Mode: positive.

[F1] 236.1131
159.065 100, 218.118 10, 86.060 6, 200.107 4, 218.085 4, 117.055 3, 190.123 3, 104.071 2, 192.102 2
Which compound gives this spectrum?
[M+NH4]+ of C9H14O6, probably triacetin, CC(=O)OCC(COC(C)=O)OC(C)=O. (p = 0.82). Retention 2.1 min.
Ranked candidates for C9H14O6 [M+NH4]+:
  triacetin, CC(=O)OCC(COC(C)=O)OC(C)=O: 82%
  1,1-diacetyloxypropan-2-yl acetate, CC(=O)OC(C)C(OC(C)=O)OC(C)=O: 4%
  not listed: 14%
Peak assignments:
  159.065 = C7H11O4+ (loss of C2H7NO2)

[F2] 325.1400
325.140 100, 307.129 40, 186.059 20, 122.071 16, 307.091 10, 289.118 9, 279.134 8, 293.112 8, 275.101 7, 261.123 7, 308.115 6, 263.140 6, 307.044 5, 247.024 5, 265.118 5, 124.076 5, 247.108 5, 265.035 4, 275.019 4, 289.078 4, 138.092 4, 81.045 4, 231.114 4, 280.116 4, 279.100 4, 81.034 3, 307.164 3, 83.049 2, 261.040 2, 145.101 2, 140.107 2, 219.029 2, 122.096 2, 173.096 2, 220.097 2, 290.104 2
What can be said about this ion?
Tentative composition C15H21N2O6+. Retention 2.2 min.

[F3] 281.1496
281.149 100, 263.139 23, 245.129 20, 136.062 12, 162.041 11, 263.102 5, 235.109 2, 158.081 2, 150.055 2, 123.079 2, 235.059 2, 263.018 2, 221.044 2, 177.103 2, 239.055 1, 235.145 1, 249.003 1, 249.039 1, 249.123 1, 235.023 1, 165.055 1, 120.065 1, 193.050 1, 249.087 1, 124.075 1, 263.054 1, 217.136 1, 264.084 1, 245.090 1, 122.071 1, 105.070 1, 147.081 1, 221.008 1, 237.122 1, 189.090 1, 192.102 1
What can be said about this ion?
C14H21N2O4+; most likely C14H20N2O4 as [M+H]+. No structure assigned. (p = 0.83). Retention 2.2 min.
Peak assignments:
  120.065 = C4H10NO3+
  124.075 = C7H10NO+
  150.055 = C8H8NO2+
  158.081 = C7H12NO3+
  165.055 = C9H9O3+
  177.103 = C10H13N2O+
  193.050 = C10H9O4+ (loss of C4H12N2)
  235.145 = C13H19N2O2+ (loss of CH2O2)
  245.129 = C14H17N2O2+ (loss of 2 H2O)
  249.123 = C13H17N2O3+ (loss of CH4O)
  263.139 = C14H19N2O3+ (loss of H2O)
  281.149 = C14H21N2O4+ precursor

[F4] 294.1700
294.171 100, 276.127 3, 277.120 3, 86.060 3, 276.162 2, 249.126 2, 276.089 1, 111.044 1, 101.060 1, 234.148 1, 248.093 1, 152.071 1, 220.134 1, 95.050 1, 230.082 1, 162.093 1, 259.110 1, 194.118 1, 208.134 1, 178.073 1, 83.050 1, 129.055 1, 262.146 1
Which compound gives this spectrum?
Composition C16H24NO4+; not identified further. A better scan would help confirm this. Retention 2.2 min.

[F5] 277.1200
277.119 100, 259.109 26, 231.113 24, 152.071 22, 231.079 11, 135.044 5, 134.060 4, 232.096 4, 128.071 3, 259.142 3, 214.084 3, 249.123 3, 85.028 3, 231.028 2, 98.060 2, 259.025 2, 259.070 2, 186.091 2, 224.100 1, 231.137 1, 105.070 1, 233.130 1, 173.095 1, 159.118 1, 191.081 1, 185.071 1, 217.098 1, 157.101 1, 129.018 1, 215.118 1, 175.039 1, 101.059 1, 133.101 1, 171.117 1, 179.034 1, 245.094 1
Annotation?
C14H17N2O4+; most likely C14H16N2O4 as [M+H]+. No structure assigned. (p = 0.71). Retention 2.2 min.
Peak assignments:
  85.028 = C4H5O2+
  98.060 = C5H8NO+
  101.059 = C5H9O2+
  105.070 = C8H9+
  128.071 = C6H10NO2+
  129.018 = C5H5O4+
  133.101 = C10H13+
  134.060 = C8H8NO+
  135.044 = C8H7O2+
  152.071 = C8H10NO2+
  157.101 = C12H13+
  159.118 = C12H15+
  171.117 = C13H15+
  175.039 = C10H7O3+
  179.034 = C9H7O4+ (loss of C5H10N2)
  185.071 = C11H9N2O+ (loss of C3H8O3)
  186.091 = C12H12NO+ (loss of C2H5NO3)
  191.081 = C10H11N2O2+ (loss of C4H6O2)
  215.118 = C13H15N2O+ (loss of CH2O3)
  217.098 = C12H13N2O2+ (loss of C2H4O2)
  231.113 = C13H15N2O2+ (loss of CH2O2)
  249.123 = C13H17N2O3+ (loss of CO)
  259.109 = C14H15N2O3+ (loss of H2O)
  277.119 = C14H17N2O4+ precursor

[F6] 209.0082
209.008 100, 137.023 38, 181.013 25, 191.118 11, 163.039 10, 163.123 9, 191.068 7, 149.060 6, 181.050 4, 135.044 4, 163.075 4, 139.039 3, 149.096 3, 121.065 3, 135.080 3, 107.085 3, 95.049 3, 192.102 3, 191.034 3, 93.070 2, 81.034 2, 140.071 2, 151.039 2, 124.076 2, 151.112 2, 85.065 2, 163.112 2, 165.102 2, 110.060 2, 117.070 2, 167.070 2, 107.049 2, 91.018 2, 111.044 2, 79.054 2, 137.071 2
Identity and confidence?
Tentative composition C9H5O6+. (p = 0.89). Retention 2.2 min.
Peak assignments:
  137.023 = C7H5O3+ (loss of C2O3)
  181.013 = C8H5O5+ (loss of CO)
  209.008 = C9H5O6+ precursor

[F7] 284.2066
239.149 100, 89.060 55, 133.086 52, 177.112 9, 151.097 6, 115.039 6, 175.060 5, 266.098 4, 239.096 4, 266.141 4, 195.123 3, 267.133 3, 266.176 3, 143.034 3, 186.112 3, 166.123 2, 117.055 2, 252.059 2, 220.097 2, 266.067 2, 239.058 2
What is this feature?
Tentatively 3,6,9,12,15-Pentaoxaheptadecan-1-ol, CCOCCOCCOCCOCCOCCO (C12H26O6, [M+NH4]+). Class: Organooxygen compounds. (p = 0.53). Retention 2.2 min.
Ranked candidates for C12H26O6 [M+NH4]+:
  3,6,9,12,15-Pentaoxaheptadecan-1-ol, CCOCCOCCOCCOCCOCCO: 53%
  not listed: 47%
Peak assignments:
  89.060 = C4H9O2+
  115.039 = C5H7O3+
  133.086 = C6H13O3+
  151.097 = C6H15O4+
  239.149 = C10H23O6+ (loss of C2H7N)

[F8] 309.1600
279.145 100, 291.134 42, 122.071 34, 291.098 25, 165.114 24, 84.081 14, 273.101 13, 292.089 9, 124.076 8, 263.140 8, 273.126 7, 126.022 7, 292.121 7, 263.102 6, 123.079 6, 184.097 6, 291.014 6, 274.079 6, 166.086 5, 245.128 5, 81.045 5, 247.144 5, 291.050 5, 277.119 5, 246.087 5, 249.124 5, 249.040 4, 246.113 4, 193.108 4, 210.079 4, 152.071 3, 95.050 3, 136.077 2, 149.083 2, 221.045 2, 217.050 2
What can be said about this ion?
Fragments with one fitting formula: 165.114 C8H13N4+, 124.076 C7H10NO+, 122.071 C6H8N3+, 84.081 C5H10N+, 81.045 C4H5N2+. No formula scored well. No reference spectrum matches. Retention 2.3 min.

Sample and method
Source given for the study: environmental samples
MS platform: Q Exactive
Material: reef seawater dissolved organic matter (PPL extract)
Setting: coral reef, Moorea
Extract: solid-phase extraction (PPL)
Dataset: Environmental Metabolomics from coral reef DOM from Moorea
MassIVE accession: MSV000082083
